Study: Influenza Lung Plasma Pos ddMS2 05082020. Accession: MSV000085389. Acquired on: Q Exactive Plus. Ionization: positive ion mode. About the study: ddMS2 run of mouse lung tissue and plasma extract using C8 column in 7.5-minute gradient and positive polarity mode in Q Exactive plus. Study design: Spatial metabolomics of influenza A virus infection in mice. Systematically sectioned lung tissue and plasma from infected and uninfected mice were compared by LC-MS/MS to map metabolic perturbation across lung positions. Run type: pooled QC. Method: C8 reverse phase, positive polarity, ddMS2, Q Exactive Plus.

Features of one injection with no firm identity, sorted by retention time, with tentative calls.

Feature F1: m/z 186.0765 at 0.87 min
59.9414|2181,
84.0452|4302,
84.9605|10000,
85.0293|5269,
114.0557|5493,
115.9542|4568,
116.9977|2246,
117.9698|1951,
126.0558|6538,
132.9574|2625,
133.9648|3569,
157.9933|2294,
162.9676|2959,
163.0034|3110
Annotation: Best ion formula, uncertain: C8H12NO4+. This scan alone may not settle the call. Some main peaks are unassigned, so the spectrum may be mixed.

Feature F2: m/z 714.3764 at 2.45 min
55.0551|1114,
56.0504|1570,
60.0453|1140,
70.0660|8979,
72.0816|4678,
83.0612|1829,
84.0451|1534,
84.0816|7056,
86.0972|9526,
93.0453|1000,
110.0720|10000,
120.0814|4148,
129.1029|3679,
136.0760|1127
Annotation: Small ions: 129.1029 C6H13N2O+, 120.0814 C8H10N+, 110.0720 C5H8N3+, 93.0453 C5H5N2+, 86.0972 C5H12N+, 84.0816 C5H10N+, 84.0451 C4H6NO+, 83.0612 C4H7N2+, 72.0816 C4H10N+, 70.0660 C4H8N+, 60.0453 C2H6NO+, 56.0504 C3H6N+, 55.0551 C4H7+. Possible markers: 120.0814 (phenylalanine immonium), 110.0720 (histidine immonium), 86.0972 (leucine or isoleucine immonium). No formula scored well. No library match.

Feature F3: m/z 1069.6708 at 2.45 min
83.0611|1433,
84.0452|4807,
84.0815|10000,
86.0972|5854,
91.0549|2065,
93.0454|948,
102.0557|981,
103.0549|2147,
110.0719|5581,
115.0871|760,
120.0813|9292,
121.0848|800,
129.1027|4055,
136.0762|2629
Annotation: Small ions: 120.0813 C8H10N+, 115.0871 C5H11N2O+, 110.0719 C5H8N3+, 103.0549 C8H7+, 102.0557 C4H8NO2+, 93.0454 C5H5N2+, 91.0549 C7H7+, 86.0972 C5H12N+, 84.0815 C5H10N+, 84.0452 C4H6NO+, 83.0611 C4H7N2+. Possible markers: 120.0813 (phenylalanine immonium), 110.0719 (histidine immonium), 91.0549 (benzyl or tropylium). No formula scored well. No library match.

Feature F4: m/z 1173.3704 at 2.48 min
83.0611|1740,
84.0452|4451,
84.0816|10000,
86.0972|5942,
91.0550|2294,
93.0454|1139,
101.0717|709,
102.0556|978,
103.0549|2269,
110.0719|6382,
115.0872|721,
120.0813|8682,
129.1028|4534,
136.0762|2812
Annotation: Small ions: 136.0762 C8H10NO+, 129.1028 C6H13N2O+, 120.0813 C8H10N+, 115.0872 C5H11N2O+, 110.0719 C5H8N3+, 103.0549 C8H7+, 102.0556 C4H8NO2+, 101.0717 C4H9N2O+, 93.0454 C5H5N2+, 91.0550 C7H7+, 86.0972 C5H12N+, 84.0816 C5H10N+, 84.0452 C4H6NO+, 83.0611 C4H7N2+. Possible markers: 136.0762 (tyrosine immonium), 120.0813 (phenylalanine immonium), 110.0719 (histidine immonium). No formula scored well. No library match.

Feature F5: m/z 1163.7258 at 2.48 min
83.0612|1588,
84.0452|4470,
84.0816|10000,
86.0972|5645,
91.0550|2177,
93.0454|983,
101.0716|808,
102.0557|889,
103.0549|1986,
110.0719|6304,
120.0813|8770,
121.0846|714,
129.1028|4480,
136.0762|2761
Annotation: Small ions: 129.1028 C6H13N2O+, 120.0813 C8H10N+, 110.0719 C5H8N3+, 103.0549 C8H7+, 102.0557 C4H8NO2+, 101.0716 C4H9N2O+, 93.0454 C5H5N2+, 91.0550 C7H7+, 86.0972 C5H12N+, 84.0816 C5H10N+, 84.0452 C4H6NO+, 83.0612 C4H7N2+. Possible markers: 120.0813 (phenylalanine immonium), 110.0719 (histidine immonium), 91.0550 (benzyl or tropylium). No formula scored well. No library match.

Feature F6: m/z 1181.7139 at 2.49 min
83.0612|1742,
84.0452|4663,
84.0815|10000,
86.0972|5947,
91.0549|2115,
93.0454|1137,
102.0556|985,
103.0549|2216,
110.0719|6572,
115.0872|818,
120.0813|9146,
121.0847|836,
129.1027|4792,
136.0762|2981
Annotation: Small ions: 136.0762 C8H10NO+, 120.0813 C8H10N+, 115.0872 C5H11N2O+, 110.0719 C5H8N3+, 103.0549 C8H7+, 102.0556 C4H8NO2+, 93.0454 C5H5N2+, 91.0549 C7H7+, 86.0972 C5H12N+, 84.0815 C5H10N+, 84.0452 C4H6NO+, 83.0612 C4H7N2+. Possible markers: 136.0762 (tyrosine immonium), 120.0813 (phenylalanine immonium), 110.0719 (histidine immonium). No formula scored well. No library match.

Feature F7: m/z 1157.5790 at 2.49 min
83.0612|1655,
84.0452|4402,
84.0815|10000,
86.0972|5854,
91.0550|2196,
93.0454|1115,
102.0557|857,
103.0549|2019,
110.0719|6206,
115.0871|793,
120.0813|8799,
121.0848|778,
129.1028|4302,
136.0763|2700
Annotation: Small ions: 136.0763 C8H10NO+, 129.1028 C6H13N2O+, 120.0813 C8H10N+, 115.0871 C5H11N2O+, 110.0719 C5H8N3+, 103.0549 C8H7+, 102.0557 C4H8NO2+, 93.0454 C5H5N2+, 91.0550 C7H7+, 86.0972 C5H12N+, 84.0815 C5H10N+, 84.0452 C4H6NO+, 83.0612 C4H7N2+. Possible markers: 136.0763 (tyrosine immonium), 120.0813 (phenylalanine immonium), 110.0719 (histidine immonium). No formula scored well. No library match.

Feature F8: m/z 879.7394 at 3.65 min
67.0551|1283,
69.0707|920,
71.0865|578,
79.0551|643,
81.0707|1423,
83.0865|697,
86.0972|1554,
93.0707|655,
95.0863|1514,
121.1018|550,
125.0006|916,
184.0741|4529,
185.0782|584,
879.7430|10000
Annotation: Small ions: 121.1018 C9H13+, 95.0863 C7H11+, 93.0707 C7H9+, 86.0972 C5H12N+, 83.0865 C6H11+, 81.0707 C6H9+, 79.0551 C6H7+, 71.0865 C5H11+, 69.0707 C5H9+, 67.0551 C5H7+. No formula scored well. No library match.

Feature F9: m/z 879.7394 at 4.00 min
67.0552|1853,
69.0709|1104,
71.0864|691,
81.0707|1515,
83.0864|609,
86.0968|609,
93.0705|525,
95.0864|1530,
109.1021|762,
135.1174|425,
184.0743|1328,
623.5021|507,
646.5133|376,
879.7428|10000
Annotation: Small ions: 135.1174 C10H15+, 109.1021 C8H13+, 95.0864 C7H11+, 93.0705 C7H9+, 86.0968 C5H12N+, 83.0864 C6H11+, 81.0707 C6H9+, 71.0864 C5H11+, 69.0709 C5H9+, 67.0552 C5H7+. No formula scored well. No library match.

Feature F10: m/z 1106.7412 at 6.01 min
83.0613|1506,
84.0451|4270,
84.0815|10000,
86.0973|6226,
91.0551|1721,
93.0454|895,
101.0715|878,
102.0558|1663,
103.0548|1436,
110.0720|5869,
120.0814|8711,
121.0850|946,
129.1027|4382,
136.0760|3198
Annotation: Small ions: 120.0814 C8H10N+, 110.0720 C5H8N3+, 103.0548 C8H7+, 102.0558 C4H8NO2+, 101.0715 C4H9N2O+, 93.0454 C5H5N2+, 91.0551 C7H7+, 86.0973 C5H12N+, 84.0815 C5H10N+, 84.0451 C4H6NO+, 83.0613 C4H7N2+. Possible markers: 120.0814 (phenylalanine immonium), 110.0720 (histidine immonium), 91.0551 (benzyl or tropylium). No formula scored well. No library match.

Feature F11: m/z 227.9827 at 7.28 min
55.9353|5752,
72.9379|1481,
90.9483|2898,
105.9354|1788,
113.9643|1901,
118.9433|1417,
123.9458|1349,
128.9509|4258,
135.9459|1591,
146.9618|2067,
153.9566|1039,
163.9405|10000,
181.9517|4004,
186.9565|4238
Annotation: Reads as inorganic or metal-containing ion.
